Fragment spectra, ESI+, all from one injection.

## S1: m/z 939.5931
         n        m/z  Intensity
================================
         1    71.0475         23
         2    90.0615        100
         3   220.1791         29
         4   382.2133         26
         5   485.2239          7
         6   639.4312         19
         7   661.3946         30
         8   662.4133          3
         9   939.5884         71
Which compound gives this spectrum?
Best ion formula, uncertain: C56H84NaO10+. This ion alone may not settle the call. Eluted at 1035 s.

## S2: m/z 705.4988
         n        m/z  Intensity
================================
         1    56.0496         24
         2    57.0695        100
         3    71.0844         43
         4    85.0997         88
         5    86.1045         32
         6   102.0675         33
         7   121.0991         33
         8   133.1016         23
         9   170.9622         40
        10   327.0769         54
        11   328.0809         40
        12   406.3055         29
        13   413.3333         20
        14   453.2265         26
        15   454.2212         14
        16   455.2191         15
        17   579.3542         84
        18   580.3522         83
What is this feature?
Best ion formula, uncertain: C45H70O4P+. Eluted at 1039 s.

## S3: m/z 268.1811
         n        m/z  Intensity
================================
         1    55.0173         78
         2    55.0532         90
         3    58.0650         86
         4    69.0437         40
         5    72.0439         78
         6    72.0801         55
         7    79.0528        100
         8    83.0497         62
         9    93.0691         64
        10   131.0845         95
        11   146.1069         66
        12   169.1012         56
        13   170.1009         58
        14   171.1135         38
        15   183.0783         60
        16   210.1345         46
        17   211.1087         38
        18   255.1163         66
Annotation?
Small ions: 169.1012 C13H13+, 93.0691 C7H9+, 72.0801 C4H10N+, 69.0437 C3H5N2+, 58.0650 C3H8N+, 55.0532 C4H7+, 55.0173 C3H3O+. No formula scored well. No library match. Eluted at 1042 s.

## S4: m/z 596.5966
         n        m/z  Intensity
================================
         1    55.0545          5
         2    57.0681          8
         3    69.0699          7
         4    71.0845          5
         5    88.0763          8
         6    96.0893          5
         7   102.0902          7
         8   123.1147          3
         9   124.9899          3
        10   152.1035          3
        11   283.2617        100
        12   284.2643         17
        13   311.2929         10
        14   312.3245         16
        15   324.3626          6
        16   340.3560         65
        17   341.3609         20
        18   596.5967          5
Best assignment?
Best ion formula, uncertain: C38H78NO3+. Confidence 0.59. Eluted at 1045 s.
Peak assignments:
m/z 55.0545 C4H7+
m/z 69.0699 C5H9+
m/z 71.0845 C5H11+
m/z 88.0763 C4H10NO+
m/z 283.2617 C18H35O2+
m/z 311.2929 C20H39O2+
m/z 312.3245 C20H42NO+
m/z 324.3626 C22H46N+
m/z 340.3560 C22H46NO+
m/z 596.5967 precursor

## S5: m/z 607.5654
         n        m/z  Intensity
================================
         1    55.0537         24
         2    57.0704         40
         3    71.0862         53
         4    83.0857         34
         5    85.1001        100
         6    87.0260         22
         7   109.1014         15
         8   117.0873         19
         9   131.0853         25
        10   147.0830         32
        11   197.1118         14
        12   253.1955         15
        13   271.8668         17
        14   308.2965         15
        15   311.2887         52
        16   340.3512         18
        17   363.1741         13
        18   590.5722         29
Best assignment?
Best ion formula, uncertain: C39H75O4+. Eluted at 1065 s.
Peak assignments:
m/z 55.0537 C4H7+
m/z 57.0704 C4H9+
m/z 71.0862 C5H11+
m/z 83.0857 C6H11+
m/z 85.1001 C6H13+
m/z 109.1014 C8H13+
m/z 131.0853 C10H11+
m/z 253.1955 C19H25+

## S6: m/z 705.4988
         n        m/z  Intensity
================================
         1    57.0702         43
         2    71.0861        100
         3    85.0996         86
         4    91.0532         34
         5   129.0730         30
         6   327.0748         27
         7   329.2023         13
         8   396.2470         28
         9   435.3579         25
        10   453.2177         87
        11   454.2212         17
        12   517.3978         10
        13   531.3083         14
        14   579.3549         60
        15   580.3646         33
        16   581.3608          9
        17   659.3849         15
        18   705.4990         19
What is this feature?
Best ion formula, uncertain: C45H70O4P+. Confidence 0.68. Eluted at 1085 s.
Peak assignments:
m/z 57.0702 C4H9+
m/z 71.0861 C5H11+
m/z 91.0532 C7H7+
m/z 435.3579 C24H52O4P+
m/z 453.2177 C27H34O4P+
m/z 580.3646 C36H53O4P+•
m/z 705.4990 precursor
Ranked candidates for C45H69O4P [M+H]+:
tris(2-nonylphenyl) phosphate, CCCCCCCCCc1ccccc1OP(=O)(Oc1ccccc1CCCCCCCCC)Oc1ccccc1CCCCCCCCC, p=0.17
(3-nonylphenyl) bis(4-nonylphenyl) phosphate, CCCCCCCCCc1ccc(OP(=O)(Oc2ccc(CCCCCCCCC)cc2)Oc2cccc(CCCCCCCCC)c2)cc1, p=0.06
tris(4-nonylphenyl) phosphate, CCCCCCCCCc1ccc(OP(=O)(Oc2ccc(CCCCCCCCC)cc2)Oc2ccc(CCCCCCCCC)cc2)cc1, p=0.05
other, p=0.72

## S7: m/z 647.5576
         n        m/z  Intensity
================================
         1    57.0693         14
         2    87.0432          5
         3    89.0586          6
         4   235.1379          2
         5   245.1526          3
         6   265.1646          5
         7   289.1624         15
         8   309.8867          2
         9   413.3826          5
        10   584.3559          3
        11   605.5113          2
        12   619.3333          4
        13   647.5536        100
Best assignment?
Mass differences fit C3H6 to 605.5113. Small ions: 89.0586 C4H9O2+, 87.0432 C4H7O2+, 57.0693 C4H9+. No formula scored well. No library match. Eluted at 1099 s.

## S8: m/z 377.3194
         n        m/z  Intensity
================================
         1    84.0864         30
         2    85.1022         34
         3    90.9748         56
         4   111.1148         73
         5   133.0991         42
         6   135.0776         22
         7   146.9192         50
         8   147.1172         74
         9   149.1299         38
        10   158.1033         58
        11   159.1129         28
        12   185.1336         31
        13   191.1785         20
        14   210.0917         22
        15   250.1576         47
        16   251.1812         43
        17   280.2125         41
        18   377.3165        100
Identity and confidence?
Small ions: 147.1172 C11H15+. No formula scored well. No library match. Eluted at 1101 s.

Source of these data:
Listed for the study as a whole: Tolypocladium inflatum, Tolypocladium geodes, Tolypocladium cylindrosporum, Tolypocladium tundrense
Mass spectrometer: 6545 Q-TOF LC/MS
Preparation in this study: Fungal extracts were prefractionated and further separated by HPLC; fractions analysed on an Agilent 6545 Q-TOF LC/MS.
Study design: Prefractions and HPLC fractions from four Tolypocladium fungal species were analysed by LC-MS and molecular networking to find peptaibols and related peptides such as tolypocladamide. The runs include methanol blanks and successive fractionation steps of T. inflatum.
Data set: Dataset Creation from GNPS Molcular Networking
